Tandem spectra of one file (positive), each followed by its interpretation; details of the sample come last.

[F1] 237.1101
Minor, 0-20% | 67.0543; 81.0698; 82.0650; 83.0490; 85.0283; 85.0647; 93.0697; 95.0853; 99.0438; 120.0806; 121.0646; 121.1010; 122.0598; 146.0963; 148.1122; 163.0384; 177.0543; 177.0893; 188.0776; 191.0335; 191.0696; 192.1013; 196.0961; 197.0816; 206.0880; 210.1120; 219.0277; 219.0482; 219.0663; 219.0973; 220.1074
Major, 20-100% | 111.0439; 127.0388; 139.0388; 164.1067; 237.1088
Neutral losses: C2H4O2 to 177.0893. Small ions: 164.1067 C10H14NO+, 146.0963 C10H12N+, 139.0388 C7H7O3+, 127.0388 C6H7O3+, 121.0646 C8H9O+, 120.0806 C8H10N+, 111.0439 C6H7O2+, 99.0438 C5H7O2+, 95.0853 C7H11+, 93.0697 C7H9+, 85.0647 C5H9O+, 85.0283 C4H5O2+, 83.0490 C5H7O+, 82.0650 C5H8N+, 81.0698 C6H9+, 67.0543 C5H7+. Formula: undetermined. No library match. Elutes at 2.6 min.

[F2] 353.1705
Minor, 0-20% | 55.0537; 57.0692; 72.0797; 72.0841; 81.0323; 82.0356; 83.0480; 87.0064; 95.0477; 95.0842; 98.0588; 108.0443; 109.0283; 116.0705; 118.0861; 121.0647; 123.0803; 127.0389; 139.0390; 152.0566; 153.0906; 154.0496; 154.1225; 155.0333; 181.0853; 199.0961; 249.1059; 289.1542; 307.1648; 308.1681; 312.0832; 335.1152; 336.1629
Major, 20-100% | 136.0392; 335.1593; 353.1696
Tentative composition C17H25N2O6+. Another ion of the same compound would help confirm this. (p = 0.57). Elutes at 2.6 min.
Peaks:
- 55.0537: C4H7+
- 57.0692: C4H9+
- 72.0797: C4H10N+
- 108.0443: C6H6NO+
- 109.0283: C6H5O2+
- 116.0705: C5H10NO2+
- 118.0861: C5H12NO2+
- 121.0647: C8H9O+
- 127.0389: C6H7O3+
- 136.0392: C7H6NO2+
- 139.0390: C7H7O3+
- 154.0496: C7H8NO3+
- 154.1225: C9H16NO+
- 199.0961: C10H15O4+
- 289.1542: C16H21N2O3+ (CH2O2 + H2O lost)
- 307.1648: C16H23N2O4+ (CH2O2 lost)
- 335.1593: C17H23N2O5+ (H2O lost)
- 353.1696: C17H25N2O6+ (precursor)

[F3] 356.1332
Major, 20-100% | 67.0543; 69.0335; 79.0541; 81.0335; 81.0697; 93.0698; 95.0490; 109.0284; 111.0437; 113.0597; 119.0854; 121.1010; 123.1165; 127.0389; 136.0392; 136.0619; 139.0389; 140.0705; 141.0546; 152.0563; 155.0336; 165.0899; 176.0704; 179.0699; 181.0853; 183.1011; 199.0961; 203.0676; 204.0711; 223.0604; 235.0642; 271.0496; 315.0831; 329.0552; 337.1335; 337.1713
Tentative composition C16H22NO8+. (p = 0.58). Elutes at 2.6 min.
Peaks:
- 67.0543: C5H7+
- 69.0335: C4H5O+
- 79.0541: C6H7+
- 81.0335: C5H5O+
- 81.0697: C6H9+
- 93.0698: C7H9+
- 95.0490: C6H7O+
- 109.0284: C6H5O2+
- 111.0437: C6H7O2+
- 113.0597: C6H9O2+
- 119.0854: C9H11+
- 123.1165: C9H15+
- 127.0389: C6H7O3+
- 136.0392: C7H6NO2+
- 139.0389: C7H7O3+
- 140.0705: C7H10NO2+
- 141.0546: C7H9O3+
- 155.0336: C7H7O4+
- 165.0899: C10H13O2+
- 176.0704: C10H10NO2+
- 179.0699: C10H11O3+
- 181.0853: C10H13O3+
- 183.1011: C10H15O3+
- 199.0961: C10H15O4+
- 223.0604: C11H11O5+
Candidates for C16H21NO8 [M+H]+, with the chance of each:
- 38% COC(=O)C=CC1C(C(=O)OC)C2(C(=O)OC)CCC1(C(=O)OC)N2
- 62% something else

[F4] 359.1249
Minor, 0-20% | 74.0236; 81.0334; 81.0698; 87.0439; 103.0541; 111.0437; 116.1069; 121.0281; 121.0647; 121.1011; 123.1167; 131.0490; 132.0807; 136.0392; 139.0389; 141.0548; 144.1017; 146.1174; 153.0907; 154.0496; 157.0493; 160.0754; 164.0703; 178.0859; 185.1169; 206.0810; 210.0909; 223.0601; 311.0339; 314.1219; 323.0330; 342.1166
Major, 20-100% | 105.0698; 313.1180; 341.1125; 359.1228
C18H19N2O6+; most likely C18H18N2O6 as [M+H]+. No structure assigned. (p = 0.80). Elutes at 2.8 min.
Peaks:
- 74.0236: C2H4NO2+
- 81.0334: C5H5O+
- 81.0698: C6H9+
- 87.0439: C4H7O2+
- 103.0541: C8H7+
- 105.0698: C8H9+
- 111.0437: C6H7O2+
- 121.0281: C7H5O2+
- 121.0647: C8H9O+
- 131.0490: C9H7O+
- 132.0807: C9H10N+
- 136.0392: C7H6NO2+
- 139.0389: C7H7O3+
- 141.0548: C7H9O3+
- 153.0907: C9H13O2+
- 154.0496: C7H8NO3+
- 157.0493: C7H9O4+
- 160.0754: C10H10NO+
- 164.0703: C9H10NO2+
- 178.0859: C10H12NO2+
- 206.0810: C11H12NO3+
- 223.0601: C11H11O5+
- 313.1180: C17H17N2O4+ (CH2O2 lost)
- 341.1125: C18H17N2O5+ (H2O lost)
- 359.1228: C18H19N2O6+ (precursor)

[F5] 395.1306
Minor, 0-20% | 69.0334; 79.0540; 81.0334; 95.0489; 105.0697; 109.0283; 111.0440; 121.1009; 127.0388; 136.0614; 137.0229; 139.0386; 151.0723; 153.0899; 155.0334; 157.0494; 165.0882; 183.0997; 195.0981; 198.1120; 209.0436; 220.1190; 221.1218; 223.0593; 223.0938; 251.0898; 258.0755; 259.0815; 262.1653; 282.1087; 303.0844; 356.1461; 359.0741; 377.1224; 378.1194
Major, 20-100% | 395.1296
Tentative composition C17H24NaO9+. (p = 0.64). Elutes at 2.8 min.
Peaks:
- 69.0334: C4H5O+
- 79.0540: C6H7+
- 81.0334: C5H5O+
- 95.0489: C6H7O+
- 105.0697: C8H9+
- 109.0283: C6H5O2+
- 111.0440: C6H7O2+
- 127.0388: C6H7O3+
- 137.0229: C7H5O3+
- 139.0386: C7H7O3+
- 151.0723: C7H12NaO2+
- 153.0899: C9H13O2+
- 155.0334: C7H7O4+
- 157.0494: C7H9O4+
- 165.0882: C8H14NaO2+
- 183.0997: C8H16NaO3+
- 195.0981: C9H16NaO3+
- 209.0436: C10H9O5+
- 223.0593: C11H11O5+
- 223.0938: C10H16NaO4+
- 303.0844: C14H16NaO6+ (C3H8O3 lost)
- 395.1296: C17H24NaO9+ (precursor)
Candidates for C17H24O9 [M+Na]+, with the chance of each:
- 18% C=CCC1OC(COC(C)=O)C(OC(C)=O)C(OC(C)=O)C1OC(C)=O
- 82% something else

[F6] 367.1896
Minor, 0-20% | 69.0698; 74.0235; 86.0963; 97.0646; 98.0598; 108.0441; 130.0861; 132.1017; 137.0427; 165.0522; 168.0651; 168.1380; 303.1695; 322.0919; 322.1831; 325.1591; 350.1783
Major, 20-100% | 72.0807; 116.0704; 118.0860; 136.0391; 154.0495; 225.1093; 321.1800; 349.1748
Small ions: 168.1380 C10H18NO+, 154.0495 C7H8NO3+, 130.0861 C6H12NO2+, 118.0860 C5H12NO2+, 116.0704 C5H10NO2+, 108.0441 C6H6NO+, 98.0598 C5H8NO+, 86.0963 C5H12N+, 72.0807 C4H10N+, 69.0698 C5H9+. Formula: undetermined. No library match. Elutes at 3.0 min.

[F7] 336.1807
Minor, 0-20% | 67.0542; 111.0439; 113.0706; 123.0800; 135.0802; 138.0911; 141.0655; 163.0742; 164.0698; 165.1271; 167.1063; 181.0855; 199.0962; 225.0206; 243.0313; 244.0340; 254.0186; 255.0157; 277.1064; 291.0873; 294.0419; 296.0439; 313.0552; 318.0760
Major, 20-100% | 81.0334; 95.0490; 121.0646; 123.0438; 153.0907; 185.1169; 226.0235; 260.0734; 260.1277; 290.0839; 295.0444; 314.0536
C18H26NO5+; most likely C18H25NO5 as [M+H]+. No structure assigned. This scan alone may not settle the call. (p = 0.71). Elutes at 3.1 min.
Peaks:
- 67.0542: C5H7+
- 81.0334: C5H5O+
- 95.0490: C6H7O+
- 111.0439: C6H7O2+
- 121.0646: C8H9O+
- 123.0438: C7H7O2+
- 123.0800: C8H11O+
- 135.0802: C9H11O+
- 138.0911: C8H12NO+
- 153.0907: C9H13O2+
- 163.0742: C10H11O2+
- 164.0698: C9H10NO2+
- 165.1271: C11H17O+
- 167.1063: C10H15O2+
- 181.0855: C10H13O3+
- 185.1169: C10H17O3+
- 199.0962: C10H15O4+
- 260.1277: C15H18NO3+ (C3H8O2 lost)
- 277.1064: C15H17O5+ (C3H9N lost)

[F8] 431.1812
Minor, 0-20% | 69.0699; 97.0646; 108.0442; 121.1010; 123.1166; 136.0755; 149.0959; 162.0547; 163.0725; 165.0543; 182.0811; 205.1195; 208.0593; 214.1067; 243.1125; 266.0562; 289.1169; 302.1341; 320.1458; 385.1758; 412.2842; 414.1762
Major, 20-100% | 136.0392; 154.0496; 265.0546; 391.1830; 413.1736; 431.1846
Small ions: 154.0496 C7H8NO3+, 136.0755 C8H10NO+, 108.0442 C6H6NO+, 69.0699 C5H9+. Formula: undetermined. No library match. Elutes at 3.1 min.

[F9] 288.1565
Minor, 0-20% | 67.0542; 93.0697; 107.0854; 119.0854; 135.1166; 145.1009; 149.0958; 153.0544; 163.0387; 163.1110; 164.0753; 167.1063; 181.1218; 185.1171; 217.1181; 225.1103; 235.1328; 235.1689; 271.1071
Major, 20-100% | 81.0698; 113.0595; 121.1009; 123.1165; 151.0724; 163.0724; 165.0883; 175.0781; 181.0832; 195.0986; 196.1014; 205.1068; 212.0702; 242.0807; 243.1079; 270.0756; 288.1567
Tentative composition C15H23NNaO3+. (p = 0.59). Elutes at 3.1 min.
Peaks:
- 67.0542: C5H7+
- 81.0698: C6H9+
- 93.0697: C7H9+
- 107.0854: C8H11+
- 113.0595: C6H9O2+
- 119.0854: C9H11+
- 123.1165: C9H15+
- 135.1166: C10H15+
- 145.1009: C11H13+
- 149.0958: C10H13O+
- 151.0724: C7H12NaO2+
- 153.0544: C8H9O3+
- 163.0387: C9H7O3+
- 163.0724: C8H12NaO2+
- 163.1110: C11H15O+
- 165.0883: C8H14NaO2+
- 167.1063: C10H15O2+
- 181.0832: C8H14NaO3+
- 181.1218: C11H17O2+
- 185.1171: C10H17O3+
- 195.0986: C9H16NaO3+ (C6H7N lost)
- 235.1328: C14H19O3+ (CH4NNa lost)
- 235.1689: C15H23O2+ (NNaO lost)
- 288.1567: C15H23NNaO3+ (precursor)

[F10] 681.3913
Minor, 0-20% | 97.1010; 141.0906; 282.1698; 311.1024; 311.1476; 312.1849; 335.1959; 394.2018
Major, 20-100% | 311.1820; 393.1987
Tentative composition C33H58N2NaO11+. Another ion of the same compound would help confirm this. (p = 0.56). Elutes at 3.2 min.
Peaks:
- 97.1010: C7H13+
- 282.1698: C15H24NO4+
- 311.1476: C16H23O6+
- 311.1820: C15H28NaO5+
- 393.1987: C18H30N2NaO6+

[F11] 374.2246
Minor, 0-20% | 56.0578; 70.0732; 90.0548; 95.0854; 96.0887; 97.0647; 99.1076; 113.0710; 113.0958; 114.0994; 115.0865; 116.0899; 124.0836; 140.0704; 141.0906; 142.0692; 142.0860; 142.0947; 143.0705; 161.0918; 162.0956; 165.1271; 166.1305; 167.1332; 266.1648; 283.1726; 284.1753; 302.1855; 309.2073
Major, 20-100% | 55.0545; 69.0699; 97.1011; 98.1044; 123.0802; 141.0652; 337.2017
Small ions: 165.1271 C11H17O+, 161.0918 C6H13N2O3+, 143.0705 C7H11O3+, 142.0860 C7H12NO2+, 141.0906 C8H13O2+, 141.0652 C6H9N2O2+, 140.0704 C7H10NO2+, 123.0802 C8H11O+, 115.0865 C5H11N2O+, 113.0958 C7H13O+, 113.0710 C5H9N2O+, 97.1011 C7H13+, 97.0647 C6H9O+, 95.0854 C7H11+, 90.0548 C3H8NO2+, 69.0699 C5H9+, 55.0545 C4H7+. Formula: undetermined. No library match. Elutes at 3.2 min.

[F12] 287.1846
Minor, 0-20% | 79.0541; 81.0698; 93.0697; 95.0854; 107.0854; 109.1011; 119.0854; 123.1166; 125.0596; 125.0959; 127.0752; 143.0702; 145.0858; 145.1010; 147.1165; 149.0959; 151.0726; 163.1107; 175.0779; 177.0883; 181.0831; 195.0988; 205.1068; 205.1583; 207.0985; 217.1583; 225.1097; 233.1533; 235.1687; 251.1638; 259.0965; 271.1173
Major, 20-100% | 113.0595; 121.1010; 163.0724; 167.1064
Tentative composition C15H27O5+. (p = 0.73). Elutes at 3.4 min.
Peaks:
- 79.0541: C6H7+
- 81.0698: C6H9+
- 93.0697: C7H9+
- 95.0854: C7H11+
- 107.0854: C8H11+
- 109.1011: C8H13+
- 113.0595: C6H9O2+
- 119.0854: C9H11+
- 123.1166: C9H15+
- 125.0596: C7H9O2+
- 125.0959: C8H13O+
- 127.0752: C7H11O2+
- 145.0858: C7H13O3+
- 149.0959: C10H13O+
- 167.1064: C10H15O2+
- 205.1068: C9H17O5+ (C6H10 lost)
- 205.1583: C14H21O+ (CH6O4 lost)
- 233.1533: C15H21O2+ (3 H2O lost)
- 251.1638: C15H23O3+ (2 H2O lost)

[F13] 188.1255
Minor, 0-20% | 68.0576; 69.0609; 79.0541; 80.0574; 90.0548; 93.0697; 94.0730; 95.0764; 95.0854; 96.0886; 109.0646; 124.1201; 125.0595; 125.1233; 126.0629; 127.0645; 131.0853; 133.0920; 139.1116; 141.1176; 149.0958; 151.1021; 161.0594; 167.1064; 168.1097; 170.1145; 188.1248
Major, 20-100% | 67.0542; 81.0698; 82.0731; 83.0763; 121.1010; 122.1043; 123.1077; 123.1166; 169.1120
Formula: undetermined. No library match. Elutes at 3.4 min.

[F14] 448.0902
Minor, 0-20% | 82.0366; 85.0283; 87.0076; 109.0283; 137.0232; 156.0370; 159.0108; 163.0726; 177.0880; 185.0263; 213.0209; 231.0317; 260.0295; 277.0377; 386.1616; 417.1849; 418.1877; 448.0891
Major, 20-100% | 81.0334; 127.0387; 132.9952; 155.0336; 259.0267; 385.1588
Small ions: 155.0336 C7H7O4+, 127.0387 C6H7O3+, 109.0283 C6H5O2+, 85.0283 C4H5O2+, 81.0334 C5H5O+. Tentative formulas, best first: C17H22NO11S+ (score 0.38, explains 74%). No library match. Elutes at 3.5 min.

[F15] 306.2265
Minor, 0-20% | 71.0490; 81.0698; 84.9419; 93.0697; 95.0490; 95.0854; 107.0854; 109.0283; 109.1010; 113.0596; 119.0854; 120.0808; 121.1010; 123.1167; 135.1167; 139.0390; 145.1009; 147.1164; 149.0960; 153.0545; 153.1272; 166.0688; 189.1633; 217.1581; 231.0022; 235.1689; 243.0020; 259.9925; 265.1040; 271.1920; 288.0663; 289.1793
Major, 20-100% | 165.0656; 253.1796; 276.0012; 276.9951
The ion is C15H32NO5+. Another ion of the same compound would help confirm this. Some main peaks are unassigned, so the spectrum may be mixed. Elutes at 3.5 min.

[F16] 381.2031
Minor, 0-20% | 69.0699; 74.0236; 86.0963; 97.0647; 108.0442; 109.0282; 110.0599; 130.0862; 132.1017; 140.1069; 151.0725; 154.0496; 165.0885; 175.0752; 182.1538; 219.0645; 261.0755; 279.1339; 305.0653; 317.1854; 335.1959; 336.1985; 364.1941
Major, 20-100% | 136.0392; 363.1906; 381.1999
Small ions: 154.0496 C7H8NO3+, 140.1069 C8H14NO+, 132.1017 C6H14NO2+, 130.0862 C6H12NO2+, 108.0442 C6H6NO+, 86.0963 C5H12N+, 69.0699 C5H9+. Formula: undetermined. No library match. Elutes at 3.5 min.

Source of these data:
Sample origin: Alternaria
Mass spectrometer: Q Exactive
Preparation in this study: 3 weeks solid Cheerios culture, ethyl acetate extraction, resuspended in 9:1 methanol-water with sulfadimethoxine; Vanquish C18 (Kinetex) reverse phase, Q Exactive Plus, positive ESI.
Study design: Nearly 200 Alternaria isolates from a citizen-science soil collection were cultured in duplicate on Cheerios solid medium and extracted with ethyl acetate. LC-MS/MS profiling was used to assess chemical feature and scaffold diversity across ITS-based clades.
Extract: ethyl acetate
Method: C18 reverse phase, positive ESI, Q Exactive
Time: 3 weeks
Material: fungal culture extract
Dataset: Chemical and Genetic Fungal Diversity
